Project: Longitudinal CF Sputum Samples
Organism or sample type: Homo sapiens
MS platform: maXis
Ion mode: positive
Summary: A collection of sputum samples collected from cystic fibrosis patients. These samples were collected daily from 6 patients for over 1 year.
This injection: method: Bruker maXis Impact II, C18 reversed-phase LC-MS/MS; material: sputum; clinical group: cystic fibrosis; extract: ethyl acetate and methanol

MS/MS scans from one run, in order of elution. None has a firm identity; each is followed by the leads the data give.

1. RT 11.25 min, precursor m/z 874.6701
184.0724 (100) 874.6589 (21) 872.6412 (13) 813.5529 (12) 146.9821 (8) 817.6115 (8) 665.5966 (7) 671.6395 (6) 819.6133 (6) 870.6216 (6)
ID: Likely the lipid PC O-44:7 (C52H92NO7P, [M+H]+). A better scan would help confirm this. Estimated probability 0.72.

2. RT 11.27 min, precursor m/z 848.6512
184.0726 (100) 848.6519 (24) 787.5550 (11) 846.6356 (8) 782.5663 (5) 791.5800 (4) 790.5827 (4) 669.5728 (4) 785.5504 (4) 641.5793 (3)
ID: Likely formula C50H90NO7P ([M+H]+, ion C50H91NO7P+). A better scan would help confirm this. Estimated probability 0.82.

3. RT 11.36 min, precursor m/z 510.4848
236.2369 (100) [C16H30N+] 264.2709 (71) 252.2722 (23) 282.2768 (21) [C18H36NO+] 237.2433 (20) 224.2336 (16) 265.2762 (15) 253.2703 (11) 85.0274 (10) [C4H5O2+] 95.0956 (10)
ID: A weak lead: Cer 32:1;O2, C32H63NO3, [M+H]+. A better scan would help confirm this. Estimated probability 0.68.

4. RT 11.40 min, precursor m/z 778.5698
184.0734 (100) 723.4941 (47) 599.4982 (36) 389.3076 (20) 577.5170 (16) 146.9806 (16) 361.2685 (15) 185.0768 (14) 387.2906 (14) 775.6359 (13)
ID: Ion formula C45H81NO7P+; adduct and structure open. A better scan would help confirm this.

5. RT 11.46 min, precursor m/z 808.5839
146.9810 (100) 184.0731 (88) 808.5853 (75) [precursor] 749.5113 (58) [C43H74O8P+] 751.5292 (57) 625.5117 (49) [C34H74O7P+] 627.5335 (43) 605.5515 (33) [C42H71NO+•] 626.5202 (28) [C41H70O4+•] 750.5098 (22)
ID: Best ion formula, uncertain: C46H83NO8P+. Class: Glycerophospholipids. A better scan would help confirm this. Estimated probability 0.87.

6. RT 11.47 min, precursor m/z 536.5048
262.2513 (100) [C18H32N+] 282.2781 (33) [C18H36NO+] 263.2612 (18) 283.2821 (9) 124.0426 (8) 91.0559 (6) 105.0684 (6) [C8H9+] 250.2565 (6) 203.9516 (6) 135.1190 (6)
ID: A weak lead: Cer 34:2;O2, C34H65NO3, [M+H]+. A better scan would help confirm this. Estimated probability 0.67.

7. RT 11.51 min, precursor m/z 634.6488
268.2997 (100) [C18H38N+] 616.6382 (24) [C42H82NO+] 617.6480 (20) 266.2862 (15) 286.3196 (12) 585.5320 (10) 269.3048 (8) 287.3091 (8) 586.5400 (7) 109.1009 (7) [C8H13+]
ID: Likely formula C42H83NO2 ([M+H]+, ion C42H84NO2+). Estimated probability 0.83.

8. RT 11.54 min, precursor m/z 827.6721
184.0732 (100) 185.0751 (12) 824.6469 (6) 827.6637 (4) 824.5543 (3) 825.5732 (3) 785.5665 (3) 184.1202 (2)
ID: A weak lead: PC O-40:3, C48H92NO7P, [M+H]+. What was isolated is the M+1 isotope of that ion. Estimated probability 0.65.

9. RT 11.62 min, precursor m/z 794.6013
184.0728 (100) 794.6039 (27) [precursor] 735.5260 (24) [C43H76O7P+] 146.9796 (16) 589.5547 (12) 737.5338 (10) [C42H76NO7P+•] 792.5948 (10) 736.5331 (10) 733.5093 (8) 611.5386 (5)
ID: Likely formula C46H84NO7P ([M+H]+, ion C46H85NO7P+). Class: Glycerophospholipids. A better scan would help confirm this. Estimated probability 0.77.

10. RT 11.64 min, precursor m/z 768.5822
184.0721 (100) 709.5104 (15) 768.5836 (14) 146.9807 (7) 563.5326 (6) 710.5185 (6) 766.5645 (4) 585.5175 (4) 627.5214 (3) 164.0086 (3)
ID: Best ion formula, uncertain: C44H81NO7P+. What was isolated is the M+2 isotope of that ion. Estimated probability 0.75.

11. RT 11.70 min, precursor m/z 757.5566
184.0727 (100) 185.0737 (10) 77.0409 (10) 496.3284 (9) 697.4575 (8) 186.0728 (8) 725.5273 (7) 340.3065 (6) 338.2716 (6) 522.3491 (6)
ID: A weak lead: PC 34:3, C42H78NO8P, [M+H]+. What was isolated is the M+1 isotope of that ion. Estimated probability 0.69.

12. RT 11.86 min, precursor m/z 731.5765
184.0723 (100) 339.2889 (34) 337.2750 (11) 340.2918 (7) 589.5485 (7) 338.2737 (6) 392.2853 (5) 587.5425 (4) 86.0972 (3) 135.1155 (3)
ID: Ion formula C41H81NO7P+; adduct and structure open. What was isolated is the M+1 isotope of that ion. Estimated probability 0.97.

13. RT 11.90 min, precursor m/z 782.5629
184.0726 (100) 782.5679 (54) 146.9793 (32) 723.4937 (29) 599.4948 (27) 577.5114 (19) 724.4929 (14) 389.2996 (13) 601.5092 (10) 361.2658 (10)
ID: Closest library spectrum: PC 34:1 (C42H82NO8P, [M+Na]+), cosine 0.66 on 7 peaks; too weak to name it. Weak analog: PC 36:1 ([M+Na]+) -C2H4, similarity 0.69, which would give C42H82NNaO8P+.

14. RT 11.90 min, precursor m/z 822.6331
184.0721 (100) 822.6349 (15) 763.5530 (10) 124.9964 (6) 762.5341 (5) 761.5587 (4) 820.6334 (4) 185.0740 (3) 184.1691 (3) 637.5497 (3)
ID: Likely formula C48H88NO7P ([M+H]+, ion C48H89NO7P+). Class: Glycerophospholipids. A better scan would help confirm this. Estimated probability 0.90.

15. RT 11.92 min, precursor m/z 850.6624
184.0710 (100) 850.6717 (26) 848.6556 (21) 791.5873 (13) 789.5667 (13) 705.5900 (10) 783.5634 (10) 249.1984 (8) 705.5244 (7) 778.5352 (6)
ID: Ion formula C50H93NO7P+; adduct and structure open. A better scan would help confirm this.

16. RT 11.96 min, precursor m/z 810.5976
184.0726 (100) 146.9803 (41) 810.5975 (32) [precursor] 627.5305 (21) [C41H71O4+] 628.5374 (14) [C37H75NO4P+] 751.5281 (14) 752.5333 (13) [C43H77O8P+•] 207.9964 (10) 603.5306 (9) [C39H71O4+] 808.5748 (9)
ID: Likely formula C46H84NO8P ([M+H]+, ion C46H85NO8P+). Class: Glycerophospholipids. Estimated probability 0.75.

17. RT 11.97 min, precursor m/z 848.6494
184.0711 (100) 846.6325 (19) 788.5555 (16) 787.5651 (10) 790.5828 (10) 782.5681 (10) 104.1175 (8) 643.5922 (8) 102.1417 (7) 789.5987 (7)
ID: Best ion formula, uncertain: C50H91NO7P+. Estimated probability 0.58.

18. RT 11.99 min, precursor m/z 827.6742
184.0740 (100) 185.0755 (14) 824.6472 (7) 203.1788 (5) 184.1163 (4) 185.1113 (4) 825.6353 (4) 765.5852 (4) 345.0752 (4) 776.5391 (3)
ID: A weak lead: PC O-40:3, C48H92NO7P, [M+H]+. What was isolated is the M+1 isotope of that ion. Estimated probability 0.55.

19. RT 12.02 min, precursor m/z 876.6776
184.0731 (100) 876.6859 (16) 874.6842 (11) 185.0771 (8) 146.9853 (7) 815.6229 (7) [C48H89NaO6P+] 817.6352 (6) 672.6277 (6) 751.5983 (5) 873.6450 (5)
ID: Best ion formula, uncertain: C50H96NNaO7P+. Estimated probability 0.56.

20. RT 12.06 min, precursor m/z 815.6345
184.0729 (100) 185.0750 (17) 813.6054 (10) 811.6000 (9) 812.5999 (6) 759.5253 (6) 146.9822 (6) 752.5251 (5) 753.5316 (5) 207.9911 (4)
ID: Likely the lipid PC 38:2 (C46H88NO8P, [M+H]+). What was isolated is the M+1 isotope of that ion. Estimated probability 0.87.

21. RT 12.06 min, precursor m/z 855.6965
184.0718 (100) 852.6865 (8) 448.1047 (6) 185.0774 (5) 853.7289 (5) 809.6389 (5) [C48H90O7P+] 670.6251 (4) 795.6389 (4) 841.5931 (4) 605.5524 (4)
ID: Best ion formula, uncertain: C49H96N2O7P+.

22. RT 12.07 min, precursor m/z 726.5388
337.2718 (100) [C21H37O3+] 339.2891 (85) [C21H39O3+] 164.0068 (54) 184.0705 (42) 681.4794 (42) [C39H70O7P+] 585.5206 (33) [C39H69O3+] 682.4761 (29) [C38H69NO7P+] 724.5275 (29) 392.2894 (29) [C20H43NO4P+] 307.3004 (28)
ID: Ion formula C41H77NO7P+; adduct and structure open. A better scan would help confirm this. Estimated probability 0.93.

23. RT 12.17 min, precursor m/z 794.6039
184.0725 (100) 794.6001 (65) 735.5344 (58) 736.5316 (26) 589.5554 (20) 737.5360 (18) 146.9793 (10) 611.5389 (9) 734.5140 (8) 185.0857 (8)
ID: Best ion formula, uncertain: C46H85NO7P+. Class: Glycerophospholipids. Estimated probability 0.65.

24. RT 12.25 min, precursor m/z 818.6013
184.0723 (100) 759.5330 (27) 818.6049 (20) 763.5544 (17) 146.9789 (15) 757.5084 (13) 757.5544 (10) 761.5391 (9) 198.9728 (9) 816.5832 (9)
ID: A weak lead: PC O-40:7, C48H84NO7P, [M+H]+. Estimated probability 0.58.

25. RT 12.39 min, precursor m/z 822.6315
184.0716 (100) 822.6248 (27) [precursor] 763.5408 (12) 764.5630 (10) 639.5924 (9) 819.6046 (7) 776.5926 (6) [C46H83NO6P+] 215.1762 (6) 185.0741 (5) 652.5953 (5)
ID: Likely the lipid PC O-40:5 (C48H88NO7P, [M+H]+). A better scan would help confirm this. Estimated probability 0.84.

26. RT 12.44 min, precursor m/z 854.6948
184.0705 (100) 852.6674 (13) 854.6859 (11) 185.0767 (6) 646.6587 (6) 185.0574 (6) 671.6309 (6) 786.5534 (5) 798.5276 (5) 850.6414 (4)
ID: Best ion formula, uncertain: C50H97NO7P+. A better scan would help confirm this.

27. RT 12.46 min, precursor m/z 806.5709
184.0730 (100) 749.5002 (41) 751.5148 (27) 146.9796 (25) 603.5372 (24) 625.5142 (23) 627.5220 (22) 626.5126 (19) [C40H68NO4+] 750.5080 (14) 185.0739 (14)
ID: Likely formula C46H80NO8P ([M+H]+, ion C46H81NO8P+). Class: Glycerophospholipids. A better scan would help confirm this. Estimated probability 0.87.

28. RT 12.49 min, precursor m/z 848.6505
184.0741 (100) 848.6451 (25) [precursor] 789.5716 (19) [C47H82O7P+] 146.9790 (9) 223.0565 (9) 807.9803 (9) 644.5994 (7) 782.5491 (7) 669.6204 (7) 776.6149 (7)
ID: A weak lead: PC O-42:6, C50H90NO7P, [M+H]+. Estimated probability 0.62.

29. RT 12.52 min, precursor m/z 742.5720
184.0738 (100) 742.5795 (14) 683.4977 (12) [C39H72O7P+] 537.5229 (10) [C35H69O3+] 684.5007 (7) 605.5540 (5) 601.5212 (4) 98.9841 (4) 559.5054 (3) 146.9776 (3)
ID: Likely the lipid PC O-34:3 (C42H80NO7P, [M+H]+). Estimated probability 0.76.

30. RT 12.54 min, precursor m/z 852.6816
184.0715 (100) 850.6841 (15) 852.6836 (13) [precursor] 789.5505 (10) 794.5999 (10) [C46H85NO7P+] 168.0574 (9) 789.5972 (8) 783.5471 (8) 849.6708 (8) 146.9830 (8) [C4H4O4P+]
ID: Likely the lipid PC O-42:4 (C50H94NO7P, [M+H]+). Estimated probability 0.77.

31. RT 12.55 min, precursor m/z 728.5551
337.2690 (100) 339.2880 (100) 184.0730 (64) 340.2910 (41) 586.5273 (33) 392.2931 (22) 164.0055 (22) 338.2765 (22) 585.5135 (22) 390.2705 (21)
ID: Best ion formula, uncertain: C41H79NO7P+.

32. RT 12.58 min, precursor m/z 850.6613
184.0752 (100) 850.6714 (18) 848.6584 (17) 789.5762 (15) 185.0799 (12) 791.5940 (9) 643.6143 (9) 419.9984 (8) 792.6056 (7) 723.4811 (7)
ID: Best ion formula, uncertain: C48H94NNaO7P+. Another ion of the same compound would help confirm this. Estimated probability 0.83.

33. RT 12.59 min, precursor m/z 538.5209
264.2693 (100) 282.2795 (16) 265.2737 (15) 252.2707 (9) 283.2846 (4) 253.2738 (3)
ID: Ion formula C34H68NO3+; adduct and structure open. A better scan would help confirm this.

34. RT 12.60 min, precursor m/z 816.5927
184.0729 (100) 207.9988 (17) [C5H7NO6P+] 758.5241 (11) [C45H75O7P+•] 759.5345 (9) 816.5903 (8) [precursor] 813.6671 (7) 813.6301 (7) 637.5602 (6) 185.0738 (5) 812.6013 (5)
ID: Best ion formula, uncertain: C48H83NO7P+. A better scan would help confirm this. Estimated probability 0.58.
